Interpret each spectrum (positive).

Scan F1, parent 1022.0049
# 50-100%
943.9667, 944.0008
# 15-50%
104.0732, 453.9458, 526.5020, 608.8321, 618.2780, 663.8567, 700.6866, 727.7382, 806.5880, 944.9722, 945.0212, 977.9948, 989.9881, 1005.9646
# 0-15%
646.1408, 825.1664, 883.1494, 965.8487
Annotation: Losses from the precursor: CH4O to 989.9881, C6H6 to 943.9667. Retention 134 s.

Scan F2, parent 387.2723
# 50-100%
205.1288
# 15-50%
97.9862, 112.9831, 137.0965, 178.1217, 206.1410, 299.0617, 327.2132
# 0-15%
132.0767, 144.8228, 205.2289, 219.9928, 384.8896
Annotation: Ion formula C20H36N4NaO2+; adduct and structure open. A better scan would help confirm this. Some main peaks are unassigned, so the spectrum may be mixed. Retention 241 s.

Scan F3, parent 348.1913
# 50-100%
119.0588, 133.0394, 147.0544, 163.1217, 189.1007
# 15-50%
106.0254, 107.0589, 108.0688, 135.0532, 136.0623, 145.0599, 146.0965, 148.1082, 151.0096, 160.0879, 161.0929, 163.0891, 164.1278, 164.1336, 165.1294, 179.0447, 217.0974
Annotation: Tentatively CCC(C)C(NC(=O)N1c2ccccc2NC(=O)C1C(C)C)C(=O)O or a related isomer (C18H25N3O4, [M+H]+). Likely class: Carboxylic acids and derivatives. (p = 0.51). Retention 266 s.
Annotated peaks: 107.0589 C6H7N2+; 133.0394 C7H5N2O+; 136.0623 C4H10NO4+; 145.0599 C5H9N2O3+; 146.0965 C10H12N+; 147.0544 C8H7N2O+; 148.1082 C5H14N3O2+; 160.0879 C9H10N3+ loss of C9H16O4; 161.0929 C6H13N2O3+ loss of C12H13NO; 163.1217 C10H15N2+ loss of C8H11NO4; 165.1294 C11H17O+ loss of C7H9N3O3; 179.0447 C8H7N2O3+ loss of C10H19NO; 217.0974 C12H13N2O2+ loss of C6H13NO2
Chance of each structure for C18H25N3O4 [M+H]+: CCC(C)C(NC(=O)N1c2ccccc2NC(=O)C1C(C)C)C(=O)O (0.31); CC(C)CC(NC(=O)N1c2ccccc2NC(=O)C1C(C)C)C(=O)O (0.20); something else (0.49)

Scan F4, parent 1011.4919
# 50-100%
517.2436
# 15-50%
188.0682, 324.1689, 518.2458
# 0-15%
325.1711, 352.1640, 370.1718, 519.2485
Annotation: Ion formula probably C54H68N8NaO10+. Likely class: Carboxylic acids and derivatives. (p = 0.77). Retention 292 s.

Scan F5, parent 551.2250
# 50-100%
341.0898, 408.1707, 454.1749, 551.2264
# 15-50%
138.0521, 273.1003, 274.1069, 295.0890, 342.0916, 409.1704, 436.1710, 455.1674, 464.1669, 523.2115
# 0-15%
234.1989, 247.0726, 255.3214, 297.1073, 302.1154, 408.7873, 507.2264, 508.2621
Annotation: Tentatively CCC(C)C(NC(=O)C1Cc2c([nH]c3ccccc23)C2c3ccccc3C(=O)N12)C(=O)N1CCCC1C(=O)O or a related isomer (C30H32N4O5, [M+Na]+). (p = 0.58). Retention 292 s.
Annotated peaks: 234.1989 C14H24N3+; 295.0890 C20H11N2O+; 297.1073 C16H18NaO4+; 436.1710 C27H22N3O3+ loss of C3H10NNaO2; 464.1669 C28H22N3O4+ loss of C2H10NNaO; 551.2264 C30H32N4NaO5+ precursor
Chance of each structure for C30H32N4O5 [M+Na]+: CCC(C)C(NC(=O)C1Cc2c([nH]c3ccccc23)C2c3ccccc3C(=O)N12)C(=O)N1CCCC1C(=O)O (0.43); CC(C)CC(NC(=O)C1Cc2c([nH]c3ccccc23)C2c3ccccc3C(=O)N12)C(=O)N1CCCC1C(=O)O (0.11); something else (0.46)

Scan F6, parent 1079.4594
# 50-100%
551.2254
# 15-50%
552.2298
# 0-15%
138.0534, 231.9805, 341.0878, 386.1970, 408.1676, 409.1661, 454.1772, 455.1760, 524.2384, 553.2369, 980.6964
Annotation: Ion formula probably C60H64N8NaO10+. This ion alone may not settle the call. Some main peaks are unassigned, so the spectrum may be mixed. Retention 298 s.

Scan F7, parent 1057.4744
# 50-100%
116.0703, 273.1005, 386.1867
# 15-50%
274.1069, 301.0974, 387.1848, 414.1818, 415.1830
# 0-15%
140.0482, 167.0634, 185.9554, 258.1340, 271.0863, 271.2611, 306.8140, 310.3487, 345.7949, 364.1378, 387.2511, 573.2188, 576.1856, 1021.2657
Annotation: Tentatively CCC(C)C(NC(=O)C1Cc2c([nH]c3ccccc23)C2c3ccccc3C(=O)N12)C(=O)N1CCCC1C(=O)O or a related isomer (C30H32N4O5, [2M+H]+). This ion alone may not settle the call. (p = 0.61). Retention 298 s.
Annotated peaks: 116.0703 C5H10NO2+; 140.0482 C10H6N+; 310.3487 C21H44N+

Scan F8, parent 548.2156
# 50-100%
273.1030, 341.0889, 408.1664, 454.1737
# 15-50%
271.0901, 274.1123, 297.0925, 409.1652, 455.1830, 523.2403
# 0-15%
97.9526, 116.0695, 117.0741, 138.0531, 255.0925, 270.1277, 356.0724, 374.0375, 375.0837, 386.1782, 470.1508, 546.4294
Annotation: Fragments with one fitting formula: 116.0695 C5H10NO2+. Formula candidates: C27H34NO11+, score 0.09. Retention 301 s.

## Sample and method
Mass spectrometer: maXis
Preparation in this study: Compounds diluted from 10 mM DMSO stock to 10 µM in methanol; Kinetex C18 column, 7 min water-acetonitrile gradient with 0.1% formic acid; maXis qTOF, positive ESI, data-dependent MS/MS.
Method: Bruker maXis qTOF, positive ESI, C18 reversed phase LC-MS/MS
Run type: standard
Material: natural product library compound MLS000697730
Study: NIH Natural Products Library
